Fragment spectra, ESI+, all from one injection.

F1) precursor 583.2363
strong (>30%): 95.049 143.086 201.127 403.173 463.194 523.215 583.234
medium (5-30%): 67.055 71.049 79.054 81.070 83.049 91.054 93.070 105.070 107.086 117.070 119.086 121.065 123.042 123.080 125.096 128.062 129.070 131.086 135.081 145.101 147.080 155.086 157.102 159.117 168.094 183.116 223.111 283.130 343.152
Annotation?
Neutral losses: C2H4O2 to 523.215, C6H12O6 to 403.173. Ion formula probably C26H40NaO13+. tR 246 s.

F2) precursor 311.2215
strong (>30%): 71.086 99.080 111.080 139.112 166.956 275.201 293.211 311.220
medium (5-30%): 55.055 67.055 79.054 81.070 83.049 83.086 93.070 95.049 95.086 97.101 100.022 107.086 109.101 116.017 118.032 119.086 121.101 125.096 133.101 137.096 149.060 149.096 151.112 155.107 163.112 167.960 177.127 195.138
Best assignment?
Neutral losses: H2O to 293.211, 2 H2O to 275.201. Ion formula probably C18H31O4+. tR 247 s.

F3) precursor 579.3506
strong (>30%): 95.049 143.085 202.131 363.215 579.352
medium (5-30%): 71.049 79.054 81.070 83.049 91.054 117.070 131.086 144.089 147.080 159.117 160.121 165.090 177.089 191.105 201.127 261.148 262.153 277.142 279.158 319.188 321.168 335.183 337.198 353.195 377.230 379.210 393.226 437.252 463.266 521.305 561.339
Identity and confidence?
Neutral losses: H2O to 561.339. Fragments with one fitting formula: 159.117 C12H15+, 143.085 C11H11+, 117.070 C9H9+, 95.049 C6H7O+, 91.054 C7H7+, 83.049 C5H7O+, 81.070 C6H9+, 79.054 C6H7+. No confident formula. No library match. tR 247 s.

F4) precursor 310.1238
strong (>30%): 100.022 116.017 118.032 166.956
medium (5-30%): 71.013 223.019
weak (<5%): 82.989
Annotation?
Ion formula probably C12H25NO4PS+. tR 247 s.
Structure candidates for C12H24NO4PS [M+H]+, most likely first: CCCCOP(=O)(OCCCC)SC=CC(=O)NC (in silico), p=13% | something else, p=87%

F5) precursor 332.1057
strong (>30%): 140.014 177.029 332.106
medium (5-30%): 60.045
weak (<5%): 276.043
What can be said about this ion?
Ion formula probably C12H24NNaO4PS+. tR 247 s.

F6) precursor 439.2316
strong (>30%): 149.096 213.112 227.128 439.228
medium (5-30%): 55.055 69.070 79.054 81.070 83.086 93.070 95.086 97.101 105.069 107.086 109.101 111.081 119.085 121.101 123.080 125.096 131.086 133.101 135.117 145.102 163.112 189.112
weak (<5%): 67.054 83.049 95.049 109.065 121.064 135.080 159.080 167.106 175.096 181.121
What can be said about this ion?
Fragments with one fitting formula: 163.112 C11H15O+, 149.096 C10H13O+, 125.096 C8H13O+, 121.101 C9H13+, 107.086 C8H11+, 97.101 C7H13+, 93.070 C7H9+, 83.086 C6H11+. Candidate ion formulas, none certain: C23H35O8+ (96% of fragment height). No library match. tR 247 s.

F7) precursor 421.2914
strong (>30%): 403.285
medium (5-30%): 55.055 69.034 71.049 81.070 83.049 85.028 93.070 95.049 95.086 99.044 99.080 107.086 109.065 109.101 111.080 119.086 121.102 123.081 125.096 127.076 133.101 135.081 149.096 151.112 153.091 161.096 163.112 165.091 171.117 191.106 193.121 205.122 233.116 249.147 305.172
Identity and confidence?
Fragments with one fitting formula: 149.096 C10H13O+, 125.096 C8H13O+, 123.081 C8H11O+, 109.101 C8H13+, 107.086 C8H11+, 95.086 C7H11+, 95.049 C6H7O+, 71.049 C4H7O+. No confident formula. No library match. tR 248 s.

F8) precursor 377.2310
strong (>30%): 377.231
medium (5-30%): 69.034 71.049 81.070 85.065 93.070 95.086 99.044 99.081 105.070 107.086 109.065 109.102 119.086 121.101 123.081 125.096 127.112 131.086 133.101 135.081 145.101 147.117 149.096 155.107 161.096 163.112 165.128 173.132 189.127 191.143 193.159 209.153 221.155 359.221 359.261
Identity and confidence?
Neutral losses: H2O to 359.221. Ion formula probably C22H33O5+. tR 248 s.

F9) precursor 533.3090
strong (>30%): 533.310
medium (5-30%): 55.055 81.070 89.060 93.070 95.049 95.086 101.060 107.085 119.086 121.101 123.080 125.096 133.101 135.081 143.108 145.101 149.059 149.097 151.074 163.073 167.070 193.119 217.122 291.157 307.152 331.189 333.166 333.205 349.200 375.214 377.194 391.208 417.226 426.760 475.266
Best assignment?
Ion formula probably C28H46NaO8+. Another ion of the same compound would help confirm this. tR 249 s.

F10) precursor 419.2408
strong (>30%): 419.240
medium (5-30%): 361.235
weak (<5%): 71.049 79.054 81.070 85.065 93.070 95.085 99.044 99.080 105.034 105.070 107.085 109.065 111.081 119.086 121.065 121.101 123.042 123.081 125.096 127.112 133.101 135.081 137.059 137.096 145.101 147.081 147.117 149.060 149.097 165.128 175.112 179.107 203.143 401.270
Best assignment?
Likely formula C22H36O6 ([M+Na]+, ion C22H36NaO6+). tR 250 s.
Structure candidates for C22H36O6 [M+Na]+, most likely first: 10-Hydroxy-18-methoxybetaenone, CCC(C)C1C(C)(O)C(=O)C2(O)CC(C)(O)CC(C)C2C1(C)C(=O)C=COC, p=7% | CCC1OC(=O)C(C)C(O)C(C)C2OC3(OC1(C)C=C3C)C(C)CC2(C)OC, p=6% | something else, p=87%

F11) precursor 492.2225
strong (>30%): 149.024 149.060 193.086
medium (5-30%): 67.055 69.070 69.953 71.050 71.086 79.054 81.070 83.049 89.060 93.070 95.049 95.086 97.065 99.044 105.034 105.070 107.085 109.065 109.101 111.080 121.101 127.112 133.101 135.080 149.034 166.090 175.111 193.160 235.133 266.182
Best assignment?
Likely formula C25H30O9 ([M+NH4]+, ion C25H34NO9+). tR 252 s.
Structure candidates for C25H30O9 [M+NH4]+, most likely first: O=C(OCCOCCOCCOCCOCCOC(=O)c1ccccc1)C(=O)c1ccccc1, p=25% | something else, p=75%

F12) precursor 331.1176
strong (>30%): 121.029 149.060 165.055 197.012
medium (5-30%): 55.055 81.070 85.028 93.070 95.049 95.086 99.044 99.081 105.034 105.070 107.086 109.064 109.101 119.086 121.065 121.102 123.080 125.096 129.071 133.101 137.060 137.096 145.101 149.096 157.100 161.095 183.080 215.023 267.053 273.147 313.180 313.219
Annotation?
Ion formula probably C18H19O6+. tR 252 s.
Structure candidates for C18H18O6 [M+H]+, most likely first: O=C(OCCOCCOC(=O)c1ccc(O)cc1)c1ccccc1 (in silico), p=9% | O=C(OCCOCCOC(=O)c1ccccc1O)c1ccccc1 (in silico), p=8% | something else, p=83%

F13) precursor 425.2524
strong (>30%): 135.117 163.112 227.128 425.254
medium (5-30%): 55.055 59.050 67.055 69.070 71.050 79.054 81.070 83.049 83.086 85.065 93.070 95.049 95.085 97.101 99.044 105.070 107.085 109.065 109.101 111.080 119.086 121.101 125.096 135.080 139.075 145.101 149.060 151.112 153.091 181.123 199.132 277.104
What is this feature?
Ion formula probably C23H37O7+. A better scan would help confirm this. tR 253 s.

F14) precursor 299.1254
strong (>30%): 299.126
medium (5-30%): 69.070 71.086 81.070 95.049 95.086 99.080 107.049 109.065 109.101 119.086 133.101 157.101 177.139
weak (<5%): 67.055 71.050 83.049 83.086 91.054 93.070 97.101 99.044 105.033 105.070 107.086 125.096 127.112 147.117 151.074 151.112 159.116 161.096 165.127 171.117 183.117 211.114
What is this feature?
Ion formula probably C16H20NaO4+. tR 253 s.

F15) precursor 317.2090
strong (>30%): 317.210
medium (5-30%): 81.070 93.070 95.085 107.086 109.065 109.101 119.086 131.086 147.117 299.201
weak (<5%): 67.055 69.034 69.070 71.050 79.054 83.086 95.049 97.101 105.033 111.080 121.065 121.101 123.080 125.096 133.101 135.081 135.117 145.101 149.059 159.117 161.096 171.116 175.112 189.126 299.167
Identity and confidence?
A weak lead: FA 18:3;O, C18H30O3, [M+Na]+. Another ion of the same compound would help confirm this. tR 254 s.

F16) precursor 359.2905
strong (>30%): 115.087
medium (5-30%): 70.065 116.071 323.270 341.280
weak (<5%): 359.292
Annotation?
[M+H]+ of C19H38N2O4; probably 3-hydroxytetradecanoyl ornithine, CCCCCCCCCCCC(O)CC(=O)NC(CCCN)C(=O)O or a near isomer. Likely class: Carboxylic acids and derivatives. tR 254 s.
Structure candidates for C19H38N2O4 [M+H]+, most likely first: 3-hydroxytetradecanoyl ornithine, CCCCCCCCCCCC(O)CC(=O)NC(CCCN)C(=O)O, p=71% | something else, p=29%

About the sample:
Organism: Homo sapiens
Instrument: Q Exactive
Sample: method: C18 reverse phase, positive ESI, Q Exactive; clinical group: Staphylococcus aureus device infection; material: saliva swab; time: day 5; treatment: bacteriophage therapy with antibiotics; extract: methanol-water (4:1)
Project: Bacteriophage
Keywords: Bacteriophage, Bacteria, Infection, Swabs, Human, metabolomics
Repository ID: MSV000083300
